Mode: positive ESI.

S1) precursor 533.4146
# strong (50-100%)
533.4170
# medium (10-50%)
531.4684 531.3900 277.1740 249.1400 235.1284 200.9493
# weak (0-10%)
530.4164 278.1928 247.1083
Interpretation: Ion formula probably C31H58NaO5+. This scan alone may not settle the call. tR 540 s.

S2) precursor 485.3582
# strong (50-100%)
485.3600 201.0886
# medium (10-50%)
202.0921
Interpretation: Ion formula probably C31H49O4+. This scan alone may not settle the call. Much of the strong signal is not assigned to this ion. tR 528 s.

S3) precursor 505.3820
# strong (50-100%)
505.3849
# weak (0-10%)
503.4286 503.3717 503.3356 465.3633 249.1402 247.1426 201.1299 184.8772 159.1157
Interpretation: No confident formula. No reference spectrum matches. tR 521 s.

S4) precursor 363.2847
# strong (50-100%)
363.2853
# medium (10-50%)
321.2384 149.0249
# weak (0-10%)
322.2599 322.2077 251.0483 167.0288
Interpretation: Ion formula probably C21H40NaO3+. This ion alone may not settle the call. tR 473 s.

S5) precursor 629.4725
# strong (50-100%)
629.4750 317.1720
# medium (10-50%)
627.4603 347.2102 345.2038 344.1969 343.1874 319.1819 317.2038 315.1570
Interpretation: Composition C37H66NaO6+; not identified further. This scan alone may not settle the call. tR 550 s.

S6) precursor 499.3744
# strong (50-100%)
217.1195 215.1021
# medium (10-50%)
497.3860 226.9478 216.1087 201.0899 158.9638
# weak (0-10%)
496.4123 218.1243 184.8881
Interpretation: Ranked ion formulas (unconfirmed): C27H51N2O6+ (61% of fragment height). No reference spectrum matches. tR 538 s.

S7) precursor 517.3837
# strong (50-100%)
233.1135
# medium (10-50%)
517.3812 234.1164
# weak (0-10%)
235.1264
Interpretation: C30H54NaO5+; most likely C30H54O5 as [M+Na]+. No structure assigned. Confidence 0.88. tR 520 s.
Annotated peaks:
517.3812 C30H54NaO5+ precursor
233.1135 C12H18NaO3+

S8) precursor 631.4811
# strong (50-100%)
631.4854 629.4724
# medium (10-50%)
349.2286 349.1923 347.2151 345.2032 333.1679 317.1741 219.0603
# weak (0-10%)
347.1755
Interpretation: Ion formula probably C37H66NaO6+. tR 540 s.

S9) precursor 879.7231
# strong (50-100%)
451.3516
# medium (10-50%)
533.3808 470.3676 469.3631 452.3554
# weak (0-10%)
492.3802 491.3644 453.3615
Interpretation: Ion formula probably C58H96NaO4+. Class: Steroids and steroid derivatives. Confidence 0.88. tR 506 s.
Annotated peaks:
451.3516 C29H48NaO2+
Candidates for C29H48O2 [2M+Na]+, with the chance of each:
CCC(CCC(C)C1CCC2C3C(=O)C=C4CC(O)CCC4(C)C3CCC12C)C(C)C (27%)
6alpha-hydroxystigmast-4-en-3-one, CCC(CCC(C)C1CCC2C3CC(O)C4=CC(=O)CCC4(C)C3CCC12C)C(C)C (19%)
CC(C)CCCC(C)C1CCC2(C)C3=C(CCC12C)C1(C)CCC(O)C(C)C1CC3=O (4%)
other (50%)

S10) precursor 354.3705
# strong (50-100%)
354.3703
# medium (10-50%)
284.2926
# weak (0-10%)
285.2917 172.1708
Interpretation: C23H48NO+; most likely C23H47NO as [M+H]+. No structure assigned. This scan alone may not settle the call. Confidence 0.85. tR 510 s.
Annotated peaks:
354.3703 C23H48NO+ precursor
284.2926 C18H38NO+ (loss of C5H10)
172.1708 C10H22NO+

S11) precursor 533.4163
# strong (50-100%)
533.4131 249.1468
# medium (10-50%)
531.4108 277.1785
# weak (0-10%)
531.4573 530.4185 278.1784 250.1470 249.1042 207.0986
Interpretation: Ion formula probably C31H58NaO5+. This scan alone may not settle the call. Confidence 0.69. tR 546 s.
Annotated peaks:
533.4131 C31H58NaO5+ precursor
207.0986 C10H16NaO3+

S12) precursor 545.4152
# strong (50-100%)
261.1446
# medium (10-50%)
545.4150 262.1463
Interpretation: C32H58NaO5+; most likely C32H58O5 as [M+Na]+. No structure assigned. Confidence 0.88. tR 522 s.
Annotated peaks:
261.1446 C14H22NaO3+
Candidates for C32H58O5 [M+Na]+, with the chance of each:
CCCCCCCCCCCCCCCCCC(=O)OC1CCC(C)C23OC(C)C(CC(O)C12C)C3O (in silico) (4%)
CCCCCCCCCCCCCCCCCC(=O)OC1CCC(O)C2CC(=O)OC(C)CCCCC12 (in silico) (3%)
CCCCCCCCCCCCCCCCCOC1OC2OC3(C)CCC4C(C)CCC(C1C)C24OO3 (in silico) (3%)
other (90%)

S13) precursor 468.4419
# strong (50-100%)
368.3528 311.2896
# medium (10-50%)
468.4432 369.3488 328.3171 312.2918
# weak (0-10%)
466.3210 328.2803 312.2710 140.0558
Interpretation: Tentatively CCCCCCCCCCCCCCCCCC(=O)OCCN1C(C)(C)CC(O)CC1(C)C or a related isomer (C29H57NO3, [M+H]+). Class: Fatty Acyls. This scan alone may not settle the call. Confidence 0.70. tR 399 s.
Annotated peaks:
468.4432 C29H58NO3+ precursor
369.3488 C27H45+ (loss of C2H13NO3)
368.3528 C23H46NO2+
Candidates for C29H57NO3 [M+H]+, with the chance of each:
CCCCCCCCCCCCCCCCCC(=O)OCCN1C(C)(C)CC(O)CC1(C)C (70%)
other (30%)

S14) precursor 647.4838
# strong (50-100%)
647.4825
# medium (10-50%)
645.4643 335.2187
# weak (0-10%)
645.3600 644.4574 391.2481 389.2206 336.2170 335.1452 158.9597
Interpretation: Ion formula probably C37H68NaO7+. This scan alone may not settle the call. tR 529 s.

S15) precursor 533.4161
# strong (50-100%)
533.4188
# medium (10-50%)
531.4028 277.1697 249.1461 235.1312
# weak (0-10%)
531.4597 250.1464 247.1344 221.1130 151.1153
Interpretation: Ion formula probably C31H58NaO5+. This scan alone may not settle the call. tR 538 s.

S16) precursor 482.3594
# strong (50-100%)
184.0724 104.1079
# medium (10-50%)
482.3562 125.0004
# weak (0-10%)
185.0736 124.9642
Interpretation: Likely the lipid LPC O-16:0 (C24H52NO6P, [M+H]+). Confidence 0.87. tR 363 s.
Annotated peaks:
482.3562 C24H53NO6P+ precursor
184.0724 C5H15NO4P+
125.0004 C2H6O4P+
124.9642 CH2O5P+
104.1079 C5H14NO+

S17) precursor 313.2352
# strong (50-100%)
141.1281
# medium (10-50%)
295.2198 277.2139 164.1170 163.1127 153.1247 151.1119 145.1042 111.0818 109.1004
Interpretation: C18H33O4+; most likely C18H32O4 as [M+H]+. No structure assigned. Class: Fatty Acyls. Confidence 0.72. tR 289 s.
Annotated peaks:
277.2139 C18H29O2+ (loss of 2 H2O)
163.1127 C11H15O+
151.1119 C10H15O+
141.1281 C9H17O+
111.0818 C7H11O+
109.1004 C8H13+

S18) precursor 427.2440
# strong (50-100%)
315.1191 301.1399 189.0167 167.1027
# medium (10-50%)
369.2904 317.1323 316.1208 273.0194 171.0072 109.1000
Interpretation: No confident formula. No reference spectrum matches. tR 430 s.

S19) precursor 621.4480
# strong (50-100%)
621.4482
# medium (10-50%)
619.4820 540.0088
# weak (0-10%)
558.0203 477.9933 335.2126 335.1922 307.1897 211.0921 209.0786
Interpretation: Ion formula probably C38H62NaO5+. This ion alone may not settle the call. tR 549 s.

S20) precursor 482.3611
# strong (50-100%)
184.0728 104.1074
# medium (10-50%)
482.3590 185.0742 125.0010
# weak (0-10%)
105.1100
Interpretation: Likely the lipid LPC O-16:0 (C24H52NO6P, [M+H]+). Confidence 0.88. tR 361 s.
Annotated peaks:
482.3590 C24H53NO6P+ precursor
184.0728 C5H15NO4P+
125.0010 C2H6O4P+
104.1074 C5H14NO+

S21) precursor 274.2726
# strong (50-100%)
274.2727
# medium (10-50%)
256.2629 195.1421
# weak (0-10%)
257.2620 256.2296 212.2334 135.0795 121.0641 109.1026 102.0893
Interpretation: C16H36NO2+; most likely C16H35NO2 as [M+H]+. No structure assigned. tR 286 s.

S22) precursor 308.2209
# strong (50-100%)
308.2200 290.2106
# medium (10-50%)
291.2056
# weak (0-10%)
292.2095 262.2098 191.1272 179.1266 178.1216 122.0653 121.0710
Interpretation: C18H30NO3+; most likely C18H29NO3 as [M+H]+. No structure assigned. This scan alone may not settle the call. Confidence 0.72. tR 239 s.
Annotated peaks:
308.2200 C18H30NO3+ precursor
290.2106 C18H28NO2+ (loss of H2O)
178.1216 C11H16NO+

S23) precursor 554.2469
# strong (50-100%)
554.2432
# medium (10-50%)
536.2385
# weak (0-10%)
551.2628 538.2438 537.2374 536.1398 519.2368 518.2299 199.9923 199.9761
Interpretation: Precursor loses H2O to 536.2385, 2 H2O to 518.2299. No confident formula. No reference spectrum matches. tR 262 s.

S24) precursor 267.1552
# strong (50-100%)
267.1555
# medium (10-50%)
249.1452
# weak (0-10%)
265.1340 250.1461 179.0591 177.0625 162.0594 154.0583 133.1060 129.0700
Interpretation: Tentatively Brassylic acid, O=C(O)CCCCCCCCCCCC(=O)O or a related isomer (C13H24O4, [M+Na]+). This scan alone may not settle the call. Confidence 0.51. tR 196 s.
Annotated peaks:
267.1555 C13H24NaO4+ precursor
249.1452 C13H22NaO3+ (loss of H2O)
129.0700 C10H9+
Candidates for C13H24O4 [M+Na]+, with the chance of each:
Brassylic acid, O=C(O)CCCCCCCCCCCC(=O)O (34%)
other (66%)

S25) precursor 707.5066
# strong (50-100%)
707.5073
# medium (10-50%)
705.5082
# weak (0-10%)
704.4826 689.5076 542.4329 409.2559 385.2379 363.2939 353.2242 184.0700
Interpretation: Composition C39H72NaO9+; not identified further. This scan alone may not settle the call. tR 466 s.

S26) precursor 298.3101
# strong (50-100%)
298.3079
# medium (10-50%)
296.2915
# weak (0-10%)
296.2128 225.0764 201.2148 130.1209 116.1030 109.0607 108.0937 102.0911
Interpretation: Composition C19H40NO+; not identified further. tR 471 s.

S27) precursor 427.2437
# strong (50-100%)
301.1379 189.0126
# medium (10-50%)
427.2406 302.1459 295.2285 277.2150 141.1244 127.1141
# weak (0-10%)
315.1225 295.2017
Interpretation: Ion formula probably C24H36NaO5+. Confidence 0.81. tR 438 s.
Annotated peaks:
427.2406 C24H36NaO5+ precursor
315.1225 C16H20NaO5+
301.1379 C16H22NaO4+
295.2285 C18H31O3+
295.2017 C19H28NaO+
Candidates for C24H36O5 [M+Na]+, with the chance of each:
2-O-octanoyl 1-O-octyl benzene-1,2-dicarboxylate, CCCCCCCCOC(=O)c1ccccc1C(=O)OC(=O)CCCCCCC (38%)
other (62%)

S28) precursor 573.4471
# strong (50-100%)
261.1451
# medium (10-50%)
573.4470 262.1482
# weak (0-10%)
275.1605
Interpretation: Ranked ion formulas (unconfirmed): C31H61N2O7+ (92% of fragment height). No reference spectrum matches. tR 547 s.

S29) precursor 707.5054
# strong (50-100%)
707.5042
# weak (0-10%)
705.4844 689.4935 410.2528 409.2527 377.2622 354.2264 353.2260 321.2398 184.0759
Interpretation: Ion formula probably C39H72NaO9+. tR 456 s.
Annotated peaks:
707.5042 C39H72NaO9+ precursor
689.4935 C39H70NaO8+ (loss of H2O)
409.2527 C21H38NaO6+
377.2622 C21H38NaO4+

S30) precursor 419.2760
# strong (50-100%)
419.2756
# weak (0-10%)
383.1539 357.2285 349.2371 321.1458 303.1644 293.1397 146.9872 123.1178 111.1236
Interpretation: Composition C23H40NaO5+; not identified further. This ion alone may not settle the call. tR 393 s.

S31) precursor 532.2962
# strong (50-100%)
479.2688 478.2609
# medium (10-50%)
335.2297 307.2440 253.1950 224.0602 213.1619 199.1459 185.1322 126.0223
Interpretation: C26H46NO8S+; most likely C26H45NO8S as [M+H]+. No structure assigned. Class: Steroids and steroid derivatives. Confidence 0.87. tR 246 s.
Annotated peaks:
479.2688 C23H43O8S+ (loss of C3H3N)
478.2609 C26H40NO5S+ (loss of 3 H2O)
253.1950 C19H25+
224.0602 C7H14NO5S+
213.1619 C16H21+
199.1459 C15H19+
185.1322 C14H17+
126.0223 C2H8NO3S+
Candidates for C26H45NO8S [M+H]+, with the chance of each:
CC(CC(O)C(=O)NCCS(=O)(=O)O)C1CCC2C3C(O)CC4CC(O)CCC4(C)C3CC(O)C12C (45%)
CC(CC(O)C(=O)NCCS(=O)(=O)O)C1CC(O)C2C3C(O)CC4CC(O)CCC4(C)C3CCC12C (7%)
other (48%)

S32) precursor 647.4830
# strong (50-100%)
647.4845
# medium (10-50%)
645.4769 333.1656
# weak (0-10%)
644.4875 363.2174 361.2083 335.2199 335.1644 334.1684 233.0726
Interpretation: Ion formula probably C37H68NaO7+. This ion alone may not settle the call. tR 542 s.

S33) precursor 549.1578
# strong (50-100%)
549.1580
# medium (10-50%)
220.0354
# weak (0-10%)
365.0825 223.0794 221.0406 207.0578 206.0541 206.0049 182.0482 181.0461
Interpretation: Ion formula probably C24H30NaO13+. Confidence 0.54. tR 215 s.
Annotated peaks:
549.1580 C24H30NaO13+ precursor
365.0825 C15H18NaO9+
223.0794 C8H15O7+
181.0461 C7H10NaO4+
Candidates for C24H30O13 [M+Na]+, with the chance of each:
COc1cc(C(=O)OCC2OC(Oc3cc(OC)c(OC)c(OC)c3)C(O)C(O)C2O)cc(OC)c1O (16%)
other (84%)

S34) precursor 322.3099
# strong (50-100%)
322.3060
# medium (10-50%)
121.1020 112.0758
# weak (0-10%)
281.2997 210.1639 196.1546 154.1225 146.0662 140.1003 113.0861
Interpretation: Ranked ion formulas (unconfirmed): C21H40NO+ (41% of fragment height). The first would be C21H39NO as [M+H]+. If C21H40NO+: fragments: 154.1225 C9H16NO+, 121.1020 C9H13+, 112.0758 C6H10NO+. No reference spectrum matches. tR 471 s.

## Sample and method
Source given for the study: animalia
Mass spectrometer: maXis
Preparation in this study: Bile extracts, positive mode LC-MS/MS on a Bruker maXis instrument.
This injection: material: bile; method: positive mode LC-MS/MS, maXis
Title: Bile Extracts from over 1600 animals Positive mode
